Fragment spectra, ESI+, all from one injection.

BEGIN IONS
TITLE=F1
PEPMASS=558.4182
59.0525 4
117.0909 6 C6H13O2+
175.1320 10 C9H19O3+
233.1754 4 C12H25O4+
349.2621 5
483.3464 2
541.3953 44 C27H57O10+ (loss of NH3)
558.4218 100 C27H60NO10+ (precursor)
END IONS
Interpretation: [M+NH4]+ of C27H56O10; best candidate, uncertain: PPG (9), CC(O)COC(C)COC(C)COC(C)COC(C)COC(C)COC(C)COC(C)COC(C)CO. Confidence 0.66. Retention time: 34 s.
Candidates for C27H56O10 [M+NH4]+, with the chance of each: PPG (9), CC(O)COC(C)COC(C)COC(C)COC(C)COC(C)COC(C)COC(C)COC(C)CO, p=0.66 | none of these, p=0.34

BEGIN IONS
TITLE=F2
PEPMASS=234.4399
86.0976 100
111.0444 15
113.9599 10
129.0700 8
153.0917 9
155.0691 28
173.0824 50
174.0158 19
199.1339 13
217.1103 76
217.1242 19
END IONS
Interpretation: Not annotated. Retention time: 40 s.

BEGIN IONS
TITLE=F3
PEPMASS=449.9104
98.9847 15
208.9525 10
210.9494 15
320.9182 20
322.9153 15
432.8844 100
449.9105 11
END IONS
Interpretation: Likely inorganic or metal-containing ion. Confidence 0.80. Retention time: 50 s.

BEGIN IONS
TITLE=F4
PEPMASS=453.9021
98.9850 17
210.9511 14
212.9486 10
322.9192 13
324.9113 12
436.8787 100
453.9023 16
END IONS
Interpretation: Likely inorganic or metal-containing ion. Confidence 0.80. Retention time: 52 s.

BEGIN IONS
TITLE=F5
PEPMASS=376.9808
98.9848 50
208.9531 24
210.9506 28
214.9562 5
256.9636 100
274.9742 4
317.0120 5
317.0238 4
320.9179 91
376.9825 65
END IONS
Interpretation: Likely inorganic or metal-containing ion. Confidence 0.80. Retention time: 54 s.

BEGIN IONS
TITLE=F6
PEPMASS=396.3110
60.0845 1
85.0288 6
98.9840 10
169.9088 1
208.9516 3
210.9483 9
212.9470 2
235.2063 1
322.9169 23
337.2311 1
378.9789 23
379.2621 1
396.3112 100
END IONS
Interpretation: Tentative composition C23H42NO4+. This scan alone may not settle the call. Retention time: 55 s.

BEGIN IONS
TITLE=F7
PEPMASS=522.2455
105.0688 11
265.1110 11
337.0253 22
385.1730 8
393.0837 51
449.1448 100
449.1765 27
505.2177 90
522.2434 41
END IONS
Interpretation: Neutral losses: NH3 to 505.2177. By mass alone: 105.0688 C8H9+. Retention time: 58 s.

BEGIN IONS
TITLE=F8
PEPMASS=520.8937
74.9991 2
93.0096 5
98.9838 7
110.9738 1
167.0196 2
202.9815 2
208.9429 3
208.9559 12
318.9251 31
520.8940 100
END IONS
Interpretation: Likely inorganic or metal-containing ion. Confidence 0.80. Retention time: 59 s.

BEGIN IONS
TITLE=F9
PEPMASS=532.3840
57.0734 2
89.0580 2
133.0824 3
165.0897 6 C10H13O2+
191.1076 2
209.1181 1
233.1917 6
259.2067 2
277.2128 11
321.2537 1
371.1646 3
403.2201 4
403.2350 5
515.3538 31 C28H51O8+ (loss of NH3)
515.3847 8
532.3823 100 C28H54NO8+ (precursor)
END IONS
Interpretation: [M+NH4]+ of C28H50O8; best candidate, uncertain: CC(C)(C)CC(C)(C)c1ccc(OCCOCCOCCOCCOCCOCCOCCO)cc1. This scan alone may not settle the call. Confidence 0.56. Retention time: 68 s.
Candidates for C28H50O8 [M+NH4]+, with the chance of each: CC(C)(C)CC(C)(C)c1ccc(OCCOCCOCCOCCOCCOCCOCCO)cc1, p=0.56 | CCCCCCCCc1ccc(OCCOCCOCCOCCOCCOCCOCCO)cc1, p=0.06 | none of these, p=0.38

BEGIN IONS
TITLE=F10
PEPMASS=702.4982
89.0619 2
227.2002 27 C14H27O2+
359.2790 2 C20H39O5+
685.4697 14 C34H69O13+ (loss of NH3)
685.5218 2
702.4960 100 C34H72NO13+ (precursor)
END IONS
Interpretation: [M+NH4]+ of C34H68O13; probably CCCCCCCCCCCC(=O)OCCOCCOCCOCCOCCOCCOCCOCCOCCOCCOCCO or a near isomer. Confidence 0.74. Retention time: 71 s.
Candidates for C34H68O13 [M+NH4]+, with the chance of each: CCCCCCCCCCCC(=O)OCCOCCOCCOCCOCCOCCOCCOCCOCCOCCOCCO, p=0.74 | none of these, p=0.26

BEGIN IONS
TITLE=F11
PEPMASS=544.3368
104.1165 4
184.0751 46 C12H10NO+
484.1417 3
526.3352 11
544.3393 100 C28H51NO7P+ (precursor)
END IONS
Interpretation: Likely formula C28H50NO7P ([M+H]+, ion C28H51NO7P+). This scan alone may not settle the call. Confidence 0.87. Retention time: 75 s.

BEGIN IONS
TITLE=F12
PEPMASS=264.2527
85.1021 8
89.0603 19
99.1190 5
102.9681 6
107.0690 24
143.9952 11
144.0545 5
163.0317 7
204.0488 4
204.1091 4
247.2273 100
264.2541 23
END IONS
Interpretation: By mass alone: 107.0690 C4H11O3+. Retention time: 77 s.

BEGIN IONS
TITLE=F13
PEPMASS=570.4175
146.9824 7
184.0712 4
227.2013 80 C14H27O2+
365.2664 3
387.2581 7
465.2296 5
511.2480 18
553.3914 22 C28H57O10+ (loss of NH3)
553.4155 6
570.4207 100 C28H60NO10+ (precursor)
END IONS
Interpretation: [M+NH4]+ of C28H56O10; a weak lead is CCCCCCCCCCCC(=O)OCCOCCOCCOCCOCCOCCOCCOCCO or something close to it. Confidence 0.60. Retention time: 78 s.
Candidates for C28H56O10 [M+NH4]+, with the chance of each: CCCCCCCCCCCC(=O)OCCOCCOCCOCCOCCOCCOCCOCCO, p=0.60 | none of these, p=0.40

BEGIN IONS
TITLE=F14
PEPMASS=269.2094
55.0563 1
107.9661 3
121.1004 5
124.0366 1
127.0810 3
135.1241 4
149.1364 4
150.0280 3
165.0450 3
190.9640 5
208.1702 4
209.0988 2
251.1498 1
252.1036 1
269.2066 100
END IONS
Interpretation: Tentative composition C14H30NaO3+. Another ion of the same compound would help confirm this. Retention time: 79 s.

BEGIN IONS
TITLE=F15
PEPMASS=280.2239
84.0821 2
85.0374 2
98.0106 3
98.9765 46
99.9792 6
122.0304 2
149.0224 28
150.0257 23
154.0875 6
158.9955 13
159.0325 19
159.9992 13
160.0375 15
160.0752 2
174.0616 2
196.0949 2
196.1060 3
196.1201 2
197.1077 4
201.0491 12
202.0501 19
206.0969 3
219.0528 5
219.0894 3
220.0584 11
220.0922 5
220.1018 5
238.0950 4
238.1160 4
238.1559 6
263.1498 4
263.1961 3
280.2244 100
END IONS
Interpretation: Tentative composition C15H31NNaO2+. Another ion of the same compound would help confirm this. Retention time: 79 s.

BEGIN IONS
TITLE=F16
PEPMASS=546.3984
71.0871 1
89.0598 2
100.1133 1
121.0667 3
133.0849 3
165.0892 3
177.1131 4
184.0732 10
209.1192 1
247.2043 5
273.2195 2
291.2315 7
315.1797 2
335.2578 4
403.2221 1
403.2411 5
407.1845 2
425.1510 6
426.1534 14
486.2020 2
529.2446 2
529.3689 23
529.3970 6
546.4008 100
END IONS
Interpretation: Neutral losses: NH3 to 529.3689. By mass alone: 89.0598 C4H9O2+. Retention time: 85 s.

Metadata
Source: Homo sapiens
This injection: material: plasma
Dataset: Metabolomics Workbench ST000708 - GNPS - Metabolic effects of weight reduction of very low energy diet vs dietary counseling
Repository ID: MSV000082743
